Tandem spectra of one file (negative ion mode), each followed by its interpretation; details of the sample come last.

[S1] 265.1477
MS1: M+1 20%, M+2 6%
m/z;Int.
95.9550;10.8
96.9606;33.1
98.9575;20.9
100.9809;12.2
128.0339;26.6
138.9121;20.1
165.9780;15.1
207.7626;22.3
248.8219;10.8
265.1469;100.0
Tentatively Dodecyl sulfate, CCCCCCCCCCCCOS(=O)(=O)O or a related isomer (C12H26O4S, [M-H]-). Much of the strong signal is not assigned to this ion. It comes off at 556 s. Energy setting: 15.

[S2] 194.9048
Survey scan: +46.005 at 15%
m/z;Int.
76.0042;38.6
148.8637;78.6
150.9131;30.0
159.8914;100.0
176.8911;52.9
Reads as inorganic or metal-containing ion. A better scan would help confirm this. It comes off at 531 s. Energy setting: 15.

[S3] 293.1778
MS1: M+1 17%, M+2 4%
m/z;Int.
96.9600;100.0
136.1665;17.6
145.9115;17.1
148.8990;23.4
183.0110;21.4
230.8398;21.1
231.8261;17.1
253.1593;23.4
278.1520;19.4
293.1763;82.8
The ion is C14H29O4S-. A better scan would help confirm this. Much of the strong signal is not assigned to this ion. It comes off at 499 s. Energy setting: 15.

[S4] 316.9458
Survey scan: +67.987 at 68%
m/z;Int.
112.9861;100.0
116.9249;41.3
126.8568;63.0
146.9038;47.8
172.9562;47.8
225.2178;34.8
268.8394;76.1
Reads as inorganic or metal-containing ion. A better scan would help confirm this. It comes off at 564 s. Energy setting: 15.

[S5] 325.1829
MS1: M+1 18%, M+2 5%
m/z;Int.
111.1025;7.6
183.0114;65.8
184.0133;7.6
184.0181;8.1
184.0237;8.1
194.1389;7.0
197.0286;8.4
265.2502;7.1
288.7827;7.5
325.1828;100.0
Likely formula C18H30O3S ([M-H]-, ion C18H29O3S-). It comes off at 538 s. Energy setting: 15.
Possible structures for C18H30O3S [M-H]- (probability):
- Dodecylbenzenesulfonic acid, CCCCCCCCCCCCc1ccc(S(=O)(=O)O)cc1: 0.25
- 4-dodecan-3-ylbenzenesulfonic acid, CCCCCCCCCC(CC)c1ccc(S(=O)(=O)O)cc1: 0.09
- something else: 0.66
Peak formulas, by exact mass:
- 325.1828 = precursor
- 197.0286 = C9H9O3S-
- 183.0114 = C8H7O3S-

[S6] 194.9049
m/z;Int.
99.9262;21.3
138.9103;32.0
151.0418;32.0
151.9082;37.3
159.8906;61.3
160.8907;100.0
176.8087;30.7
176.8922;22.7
Reads as inorganic or metal-containing ion. A better scan would help confirm this. The spectrum may be mixed. It comes off at 577 s. Energy setting: 15.

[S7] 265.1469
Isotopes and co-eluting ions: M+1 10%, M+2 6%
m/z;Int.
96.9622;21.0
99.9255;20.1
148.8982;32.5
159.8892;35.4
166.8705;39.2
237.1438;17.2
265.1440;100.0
The ion is C12H25O4S-. A better scan would help confirm this. Much of the strong signal is not assigned to this ion. It comes off at 512 s. Energy setting: 15.

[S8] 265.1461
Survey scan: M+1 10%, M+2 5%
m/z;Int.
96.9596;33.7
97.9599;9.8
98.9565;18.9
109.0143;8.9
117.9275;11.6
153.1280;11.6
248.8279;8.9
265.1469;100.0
Tentatively Dodecyl sulfate, CCCCCCCCCCCCOS(=O)(=O)O or a related isomer (C12H26O4S, [M-H]-). It comes off at 497 s. Energy setting: 15.

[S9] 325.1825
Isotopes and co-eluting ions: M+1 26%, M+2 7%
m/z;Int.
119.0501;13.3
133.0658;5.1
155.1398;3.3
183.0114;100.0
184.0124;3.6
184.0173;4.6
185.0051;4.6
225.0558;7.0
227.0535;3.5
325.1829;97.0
Likely iron adduct ion: FeC12H33N2O4-. It comes off at 515 s. Energy setting: 15.

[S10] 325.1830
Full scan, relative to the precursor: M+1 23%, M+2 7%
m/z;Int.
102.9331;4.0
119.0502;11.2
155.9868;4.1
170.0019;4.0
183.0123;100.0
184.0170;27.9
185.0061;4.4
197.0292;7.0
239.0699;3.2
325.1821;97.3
Likely formula C18H30O3S ([M-H]-, ion C18H29O3S-). A better scan would help confirm this. It comes off at 530 s. Energy setting: 15.
Possible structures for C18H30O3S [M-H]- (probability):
- Dodecylbenzenesulfonic acid, CCCCCCCCCCCCc1ccc(S(=O)(=O)O)cc1: 0.09
- 4-dodecan-3-ylbenzenesulfonic acid, CCCCCCCCCC(CC)c1ccc(S(=O)(=O)O)cc1: 0.04
- something else: 0.87
Peak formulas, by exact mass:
- 325.1821 = precursor
- 197.0292 = C9H9O3S-
- 183.0123 = C8H7O3S-
- 119.0502 = C8H7O-

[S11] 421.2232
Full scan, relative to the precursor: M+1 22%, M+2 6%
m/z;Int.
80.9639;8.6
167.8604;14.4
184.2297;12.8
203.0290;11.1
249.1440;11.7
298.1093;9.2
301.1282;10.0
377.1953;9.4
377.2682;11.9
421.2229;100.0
Tentative composition C23H33O7-. It comes off at 461 s. Energy setting: 15.

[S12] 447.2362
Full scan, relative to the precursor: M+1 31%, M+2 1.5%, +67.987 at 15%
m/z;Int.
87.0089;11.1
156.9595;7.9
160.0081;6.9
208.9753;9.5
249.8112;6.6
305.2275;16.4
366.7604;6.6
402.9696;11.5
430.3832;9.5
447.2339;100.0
Tentative composition C25H35O7-. A better scan would help confirm this. It comes off at 503 s. Energy setting: 15.

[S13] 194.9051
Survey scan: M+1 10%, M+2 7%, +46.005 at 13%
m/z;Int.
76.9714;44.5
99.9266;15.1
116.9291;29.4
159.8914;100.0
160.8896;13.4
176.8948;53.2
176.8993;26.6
Reads as inorganic or metal-containing ion. It comes off at 540 s. Energy setting: 15.

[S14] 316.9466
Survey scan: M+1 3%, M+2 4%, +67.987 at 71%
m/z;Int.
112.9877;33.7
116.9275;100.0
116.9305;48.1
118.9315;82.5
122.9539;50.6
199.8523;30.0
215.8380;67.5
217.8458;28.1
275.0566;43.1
Reads as inorganic or metal-containing ion. A better scan would help confirm this. It comes off at 572 s. Energy setting: 15.

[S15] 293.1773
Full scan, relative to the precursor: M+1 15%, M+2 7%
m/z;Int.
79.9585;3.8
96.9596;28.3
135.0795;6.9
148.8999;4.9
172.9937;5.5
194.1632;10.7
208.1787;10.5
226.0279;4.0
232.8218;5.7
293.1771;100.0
The ion is C14H29O4S-. A better scan would help confirm this. It comes off at 484 s. Energy setting: 15.

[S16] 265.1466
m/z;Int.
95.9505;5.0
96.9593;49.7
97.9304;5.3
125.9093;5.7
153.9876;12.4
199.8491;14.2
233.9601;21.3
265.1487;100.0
The ion is C12H25O4S-. A better scan would help confirm this. The spectrum may be mixed. It comes off at 644 s. Energy setting: 15.

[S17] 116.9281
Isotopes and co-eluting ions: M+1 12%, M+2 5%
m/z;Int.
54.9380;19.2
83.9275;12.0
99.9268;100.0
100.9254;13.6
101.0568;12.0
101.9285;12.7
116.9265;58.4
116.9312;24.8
Reads as inorganic or metal-containing ion. A better scan would help confirm this. It comes off at 519 s. Energy setting: 15.

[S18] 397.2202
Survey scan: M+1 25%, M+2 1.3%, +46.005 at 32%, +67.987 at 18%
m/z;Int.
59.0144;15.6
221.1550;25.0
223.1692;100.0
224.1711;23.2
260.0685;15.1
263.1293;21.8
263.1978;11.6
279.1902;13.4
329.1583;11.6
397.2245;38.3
Tentative composition C21H33O7-. A better scan would help confirm this. It comes off at 470 s. Energy setting: 15.
Peak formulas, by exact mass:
- 397.2245 = precursor
- 329.1583 = C16H25O7-
- 263.1293 = C15H19O4-
- 223.1692 = C14H23O2-
- 221.1550 = C14H21O2-
- 59.0144 = C2H3O2-

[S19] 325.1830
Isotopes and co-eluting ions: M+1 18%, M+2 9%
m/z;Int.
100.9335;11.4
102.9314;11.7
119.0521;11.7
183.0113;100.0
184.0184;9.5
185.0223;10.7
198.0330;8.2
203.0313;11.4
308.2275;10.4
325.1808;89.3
Likely formula C18H30O3S ([M-H]-, ion C18H29O3S-). A better scan would help confirm this. It comes off at 547 s. Energy setting: 15.
Possible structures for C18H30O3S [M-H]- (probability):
- Dodecylbenzenesulfonic acid, CCCCCCCCCCCCc1ccc(S(=O)(=O)O)cc1: 0.30
- 4-dodecan-3-ylbenzenesulfonic acid, CCCCCCCCCC(CC)c1ccc(S(=O)(=O)O)cc1: 0.07
- something else: 0.63
Peak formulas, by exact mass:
- 325.1808 = precursor
- 183.0113 = C8H7O3S-
- 119.0521 = C5H11OS-

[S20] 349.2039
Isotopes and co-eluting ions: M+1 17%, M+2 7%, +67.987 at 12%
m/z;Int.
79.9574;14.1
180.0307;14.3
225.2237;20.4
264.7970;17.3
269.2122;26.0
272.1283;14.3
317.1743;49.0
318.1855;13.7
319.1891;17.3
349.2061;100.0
Ranked ion formulas (unconfirmed): C20H29O5-, score 0.14. It comes off at 539 s. Energy setting: 15.

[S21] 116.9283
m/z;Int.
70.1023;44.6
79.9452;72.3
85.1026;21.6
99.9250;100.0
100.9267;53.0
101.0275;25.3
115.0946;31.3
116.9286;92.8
Reads as inorganic or metal-containing ion. A better scan would help confirm this. It comes off at 583 s. Energy setting: 15.

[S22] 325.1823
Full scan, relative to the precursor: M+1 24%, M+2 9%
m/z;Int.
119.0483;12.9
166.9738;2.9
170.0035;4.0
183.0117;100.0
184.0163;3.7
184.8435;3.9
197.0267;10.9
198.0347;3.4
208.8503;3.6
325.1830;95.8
Likely formula C18H30O3S ([M-H]-, ion C18H29O3S-). Likely class: Benzene and substituted derivatives. A better scan would help confirm this. It comes off at 474 s. Energy setting: 15.
Possible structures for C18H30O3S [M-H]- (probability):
- 4-dodecan-3-ylbenzenesulfonic acid, CCCCCCCCCC(CC)c1ccc(S(=O)(=O)O)cc1: 0.16
- 4-dodecan-6-ylbenzenesulfonic acid, CCCCCCC(CCCCC)c1ccc(S(=O)(=O)O)cc1: 0.11
- 4-dodecan-2-ylbenzenesulfonic acid, CCCCCCCCCCC(C)c1ccc(S(=O)(=O)O)cc1: 0.06
- Dodecylbenzenesulfonic acid, CCCCCCCCCCCCc1ccc(S(=O)(=O)O)cc1: 0.05
- something else: 0.62
Peak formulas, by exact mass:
- 325.1830 = precursor
- 197.0267 = C9H9O3S-
- 183.0117 = C8H7O3S-

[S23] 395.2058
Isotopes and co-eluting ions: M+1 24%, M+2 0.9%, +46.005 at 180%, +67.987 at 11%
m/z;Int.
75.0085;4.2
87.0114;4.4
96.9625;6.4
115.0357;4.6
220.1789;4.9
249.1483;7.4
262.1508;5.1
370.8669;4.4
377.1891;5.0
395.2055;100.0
Tentative composition C21H31O7-. A better scan would help confirm this. It comes off at 456 s. Energy setting: 15.

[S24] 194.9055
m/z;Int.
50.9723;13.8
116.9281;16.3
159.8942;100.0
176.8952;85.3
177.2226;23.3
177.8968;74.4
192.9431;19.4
Reads as inorganic or metal-containing ion. The spectrum may be mixed. It comes off at 554 s. Energy setting: 15.

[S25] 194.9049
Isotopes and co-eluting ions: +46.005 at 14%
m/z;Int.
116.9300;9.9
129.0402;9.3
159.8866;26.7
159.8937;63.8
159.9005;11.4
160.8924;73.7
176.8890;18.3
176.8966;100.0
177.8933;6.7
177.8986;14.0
Reads as inorganic or metal-containing ion. It comes off at 568 s. Energy setting: 15.

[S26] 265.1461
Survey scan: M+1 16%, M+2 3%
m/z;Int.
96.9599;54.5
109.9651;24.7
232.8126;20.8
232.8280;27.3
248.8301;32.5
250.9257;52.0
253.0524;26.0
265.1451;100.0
Tentative composition C12H25O4S-. A better scan would help confirm this. Much of the strong signal is not assigned to this ion. It comes off at 506 s. Energy setting: 15.

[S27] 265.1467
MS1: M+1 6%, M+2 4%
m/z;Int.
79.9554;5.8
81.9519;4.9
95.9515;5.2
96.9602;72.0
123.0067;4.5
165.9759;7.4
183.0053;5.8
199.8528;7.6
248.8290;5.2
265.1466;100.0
[M-H]- of C12H26O4S; probably Dodecyl sulfate, CCCCCCCCCCCCOS(=O)(=O)O or a near isomer. Likely class: Organic sulfuric acids and derivatives. A better scan would help confirm this. It comes off at 649 s. Energy setting: 15.
Possible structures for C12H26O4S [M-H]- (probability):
- Dodecyl sulfate, CCCCCCCCCCCCOS(=O)(=O)O: 0.85
- something else: 0.15
Peak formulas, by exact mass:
- 265.1466 = precursor
- 96.9602 = HO4S-

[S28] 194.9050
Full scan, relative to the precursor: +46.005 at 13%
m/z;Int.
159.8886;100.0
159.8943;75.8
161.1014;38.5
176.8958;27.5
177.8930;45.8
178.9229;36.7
Reads as inorganic or metal-containing ion. It comes off at 526 s. Energy setting: 15.

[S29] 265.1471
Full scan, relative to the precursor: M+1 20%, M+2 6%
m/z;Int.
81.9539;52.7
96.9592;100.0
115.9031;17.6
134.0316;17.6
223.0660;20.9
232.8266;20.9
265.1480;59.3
Tentative composition C12H25O4S-. It comes off at 544 s. Energy setting: 15.

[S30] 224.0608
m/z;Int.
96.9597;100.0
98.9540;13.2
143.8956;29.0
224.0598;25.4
Likely formula C7H15NO5S ([M-H]-, ion C7H14NO5S-). It comes off at 464 s. Energy setting: 15.
Peak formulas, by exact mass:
- 224.0598 = precursor
- 96.9597 = HO4S-

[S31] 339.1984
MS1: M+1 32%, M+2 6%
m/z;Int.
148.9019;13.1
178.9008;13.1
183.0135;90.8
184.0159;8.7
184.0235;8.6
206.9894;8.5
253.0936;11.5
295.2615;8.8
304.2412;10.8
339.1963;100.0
Tentative composition C19H31O3S-. It comes off at 536 s. Energy setting: 15.
Possible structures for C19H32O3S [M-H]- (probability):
- 4-tridecylbenzenesulfonic acid, CCCCCCCCCCCCCc1ccc(S(=O)(=O)O)cc1: 0.36
- something else: 0.64
Peak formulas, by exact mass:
- 339.1963 = precursor
- 183.0135 = C8H7O3S-

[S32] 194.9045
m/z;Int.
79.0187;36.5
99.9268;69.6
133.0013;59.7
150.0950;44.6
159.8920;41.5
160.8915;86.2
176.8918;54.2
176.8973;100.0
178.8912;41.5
Reads as inorganic or metal-containing ion. A better scan would help confirm this. It comes off at 498 s. Energy setting: 15.

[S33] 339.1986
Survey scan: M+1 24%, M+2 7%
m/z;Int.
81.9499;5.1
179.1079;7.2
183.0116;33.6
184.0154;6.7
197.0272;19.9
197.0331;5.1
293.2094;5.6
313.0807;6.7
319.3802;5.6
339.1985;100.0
Likely formula C19H32O3S ([M-H]-, ion C19H31O3S-). It comes off at 545 s. Energy setting: 15.
Possible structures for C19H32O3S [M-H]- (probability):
- 4-tridecylbenzenesulfonic acid, CCCCCCCCCCCCCc1ccc(S(=O)(=O)O)cc1: 0.37
- 3-tridecylbenzenesulfonic acid, CCCCCCCCCCCCCc1cccc(S(=O)(=O)O)c1: 0.04
- something else: 0.59
Peak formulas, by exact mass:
- 339.1985 = precursor
- 293.2094 = C18H29O3-
- 197.0272 = C9H9O3S-
- 183.0116 = C8H7O3S-
- 179.1079 = C11H15O2-

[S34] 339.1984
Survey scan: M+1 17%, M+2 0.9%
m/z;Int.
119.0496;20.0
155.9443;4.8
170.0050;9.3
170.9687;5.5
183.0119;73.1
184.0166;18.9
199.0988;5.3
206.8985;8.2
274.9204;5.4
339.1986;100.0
Likely formula C19H32O3S ([M-H]-, ion C19H31O3S-). It comes off at 587 s. Energy setting: 15.
Possible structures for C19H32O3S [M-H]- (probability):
- 4-tridecylbenzenesulfonic acid, CCCCCCCCCCCCCc1ccc(S(=O)(=O)O)cc1: 0.26
- 4-tridecan-3-ylbenzenesulfonic acid, CCCCCCCCCCC(CC)c1ccc(S(=O)(=O)O)cc1: 0.03
- something else: 0.71
Peak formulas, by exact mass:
- 339.1986 = precursor
- 183.0119 = C8H7O3S-
- 119.0496 = C8H7O-

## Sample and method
Instrument: Waters SYNAPT G2-S
